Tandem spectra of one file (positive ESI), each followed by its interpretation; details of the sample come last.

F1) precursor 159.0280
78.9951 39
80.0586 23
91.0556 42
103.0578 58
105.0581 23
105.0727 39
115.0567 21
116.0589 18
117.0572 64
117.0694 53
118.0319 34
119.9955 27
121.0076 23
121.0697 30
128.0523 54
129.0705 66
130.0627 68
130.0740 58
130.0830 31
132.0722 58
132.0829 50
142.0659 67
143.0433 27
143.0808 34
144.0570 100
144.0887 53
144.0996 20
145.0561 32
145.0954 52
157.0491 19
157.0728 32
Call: Unknown. Retention time: 4.5 min.

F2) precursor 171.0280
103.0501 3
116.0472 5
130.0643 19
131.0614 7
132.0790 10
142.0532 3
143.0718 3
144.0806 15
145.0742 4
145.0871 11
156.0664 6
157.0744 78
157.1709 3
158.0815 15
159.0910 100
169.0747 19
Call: Not annotated. Retention time: 4.7 min.

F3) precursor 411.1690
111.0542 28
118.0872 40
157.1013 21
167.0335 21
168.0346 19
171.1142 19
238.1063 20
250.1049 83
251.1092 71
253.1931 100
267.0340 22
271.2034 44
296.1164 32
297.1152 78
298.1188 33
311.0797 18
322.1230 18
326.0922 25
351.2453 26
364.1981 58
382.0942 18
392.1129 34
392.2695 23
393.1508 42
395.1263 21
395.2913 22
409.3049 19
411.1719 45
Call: Fragments with one fitting formula: 157.1013 C12H13+, 118.0872 C5H12NO2+. Retention time: 4.6 min.

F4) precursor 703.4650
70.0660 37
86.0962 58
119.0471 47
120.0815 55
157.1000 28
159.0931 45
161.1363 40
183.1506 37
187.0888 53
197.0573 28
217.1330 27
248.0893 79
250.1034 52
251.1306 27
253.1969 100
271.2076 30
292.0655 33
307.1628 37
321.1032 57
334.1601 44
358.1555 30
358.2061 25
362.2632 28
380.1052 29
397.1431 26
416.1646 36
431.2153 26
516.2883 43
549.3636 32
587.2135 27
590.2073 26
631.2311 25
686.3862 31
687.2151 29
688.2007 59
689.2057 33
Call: Fragments with one fitting formula: 120.0815 C8H10N+, 86.0962 C5H12N+, 70.0660 C4H8N+. Commonly read as 120.0815 (phenylalanine immonium), 86.0962 (leucine or isoleucine immonium), 70.0660 (proline immonium), though other structures fit. Retention time: 4.6 min.

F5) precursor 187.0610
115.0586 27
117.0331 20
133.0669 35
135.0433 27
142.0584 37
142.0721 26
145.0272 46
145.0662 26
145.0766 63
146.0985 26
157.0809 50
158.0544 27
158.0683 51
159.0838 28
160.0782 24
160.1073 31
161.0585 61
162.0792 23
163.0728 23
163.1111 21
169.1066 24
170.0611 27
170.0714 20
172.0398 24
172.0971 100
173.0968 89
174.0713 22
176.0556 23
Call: No annotation. Retention time: 4.7 min.

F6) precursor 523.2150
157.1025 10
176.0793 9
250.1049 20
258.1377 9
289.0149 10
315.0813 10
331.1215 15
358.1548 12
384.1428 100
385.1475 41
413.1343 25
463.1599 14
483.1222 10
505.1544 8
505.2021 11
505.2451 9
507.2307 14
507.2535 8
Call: Formula candidates: C28H29F2N4O4+ (score 0.24, explains 73%). Retention time: 4.6 min.

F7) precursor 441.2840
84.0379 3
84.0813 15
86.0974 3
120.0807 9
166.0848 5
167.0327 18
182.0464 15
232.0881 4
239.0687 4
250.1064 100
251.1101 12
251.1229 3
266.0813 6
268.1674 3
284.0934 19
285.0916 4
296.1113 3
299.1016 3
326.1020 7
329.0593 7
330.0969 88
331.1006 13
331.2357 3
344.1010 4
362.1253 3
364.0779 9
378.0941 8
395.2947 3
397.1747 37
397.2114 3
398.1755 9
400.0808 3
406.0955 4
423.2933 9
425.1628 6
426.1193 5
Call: Fragments with one fitting formula: 120.0807 C8H10N+, 84.0813 C5H10N+. Retention time: 4.6 min.

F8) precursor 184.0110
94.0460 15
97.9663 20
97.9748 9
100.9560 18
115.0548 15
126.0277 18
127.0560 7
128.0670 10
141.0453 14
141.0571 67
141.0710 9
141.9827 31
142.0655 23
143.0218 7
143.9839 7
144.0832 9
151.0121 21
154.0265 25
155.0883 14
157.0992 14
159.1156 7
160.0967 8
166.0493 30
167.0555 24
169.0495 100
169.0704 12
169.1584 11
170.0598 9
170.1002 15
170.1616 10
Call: No annotation. Retention time: 4.5 min.

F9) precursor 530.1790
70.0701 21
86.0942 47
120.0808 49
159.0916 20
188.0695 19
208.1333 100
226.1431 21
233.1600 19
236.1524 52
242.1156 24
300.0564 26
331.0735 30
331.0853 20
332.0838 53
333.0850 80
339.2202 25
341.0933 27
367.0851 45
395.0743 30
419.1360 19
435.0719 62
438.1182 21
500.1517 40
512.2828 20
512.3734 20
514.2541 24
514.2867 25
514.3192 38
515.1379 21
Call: Fragments with one fitting formula: 159.0916 C10H11N2+, 120.0808 C8H10N+. Commonly read as 159.0916 (tryptophan immonium), 120.0808 (phenylalanine immonium), though other structures fit. Retention time: 4.5 min.

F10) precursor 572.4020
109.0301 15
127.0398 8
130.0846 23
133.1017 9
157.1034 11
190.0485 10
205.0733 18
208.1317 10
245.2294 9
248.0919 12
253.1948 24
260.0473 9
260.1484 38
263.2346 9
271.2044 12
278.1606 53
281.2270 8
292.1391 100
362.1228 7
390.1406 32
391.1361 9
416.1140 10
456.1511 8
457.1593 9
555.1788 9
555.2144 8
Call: Fragments with one fitting formula: 133.1017 C10H13+, 127.0398 C6H7O3+. Retention time: 4.5 min.

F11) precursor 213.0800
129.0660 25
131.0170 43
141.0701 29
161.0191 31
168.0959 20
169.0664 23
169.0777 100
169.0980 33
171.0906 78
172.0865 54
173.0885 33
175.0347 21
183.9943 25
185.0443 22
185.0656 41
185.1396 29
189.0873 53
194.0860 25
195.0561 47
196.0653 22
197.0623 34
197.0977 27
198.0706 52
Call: Fragments with one fitting formula: 141.0701 C11H9+. Retention time: 4.7 min.

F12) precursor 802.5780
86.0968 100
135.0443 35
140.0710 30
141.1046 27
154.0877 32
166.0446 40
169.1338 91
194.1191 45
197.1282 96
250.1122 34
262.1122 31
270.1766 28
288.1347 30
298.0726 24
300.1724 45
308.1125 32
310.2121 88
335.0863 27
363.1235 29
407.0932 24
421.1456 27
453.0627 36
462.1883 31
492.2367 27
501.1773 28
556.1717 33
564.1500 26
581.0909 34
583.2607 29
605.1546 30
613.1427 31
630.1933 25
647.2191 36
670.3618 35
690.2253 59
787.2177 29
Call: Fragments with one fitting formula: 169.1338 C9H17N2O+, 140.0710 C7H10NO2+, 86.0968 C5H12N+. Commonly read as 86.0968 (leucine or isoleucine immonium), though other structures fit. Retention time: 4.6 min.

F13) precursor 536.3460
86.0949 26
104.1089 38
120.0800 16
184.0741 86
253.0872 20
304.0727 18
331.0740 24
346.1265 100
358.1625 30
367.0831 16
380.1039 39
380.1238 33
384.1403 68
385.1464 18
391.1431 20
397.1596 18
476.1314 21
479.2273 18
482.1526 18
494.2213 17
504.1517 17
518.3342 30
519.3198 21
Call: Neutral losses: NH3 to 519.3198, H2O to 518.3342. Retention time: 4.7 min.

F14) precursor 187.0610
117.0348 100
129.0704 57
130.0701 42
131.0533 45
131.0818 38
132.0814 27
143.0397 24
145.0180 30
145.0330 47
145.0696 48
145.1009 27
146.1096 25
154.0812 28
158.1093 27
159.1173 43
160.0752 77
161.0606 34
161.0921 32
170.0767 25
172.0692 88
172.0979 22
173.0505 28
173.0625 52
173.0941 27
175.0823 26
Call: Fragments with one fitting formula: 132.0814 C9H10N+. Retention time: 4.7 min.

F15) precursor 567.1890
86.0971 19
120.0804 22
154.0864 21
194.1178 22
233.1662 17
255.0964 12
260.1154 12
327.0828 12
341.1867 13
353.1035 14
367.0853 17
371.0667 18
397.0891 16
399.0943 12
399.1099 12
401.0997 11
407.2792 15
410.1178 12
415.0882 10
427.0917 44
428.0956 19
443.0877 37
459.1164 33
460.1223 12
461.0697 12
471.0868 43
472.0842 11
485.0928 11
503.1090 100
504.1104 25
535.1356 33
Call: Fragments with one fitting formula: 154.0864 C8H12NO2+, 120.0804 C8H10N+, 86.0971 C5H12N+. Commonly read as 120.0804 (phenylalanine immonium), 86.0971 (leucine or isoleucine immonium), though other structures fit. Retention time: 4.4 min.

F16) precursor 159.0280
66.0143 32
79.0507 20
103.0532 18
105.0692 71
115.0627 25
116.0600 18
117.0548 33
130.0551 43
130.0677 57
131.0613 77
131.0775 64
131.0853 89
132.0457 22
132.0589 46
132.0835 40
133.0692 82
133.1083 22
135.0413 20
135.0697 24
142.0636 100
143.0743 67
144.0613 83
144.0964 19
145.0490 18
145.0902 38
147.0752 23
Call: Not annotated. Retention time: 4.5 min.

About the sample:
Sample origin: Lecanicillium psalliotae
Instrument: Xevo TQ MS
Sample metadata: strain: H35; medium: oats
Study: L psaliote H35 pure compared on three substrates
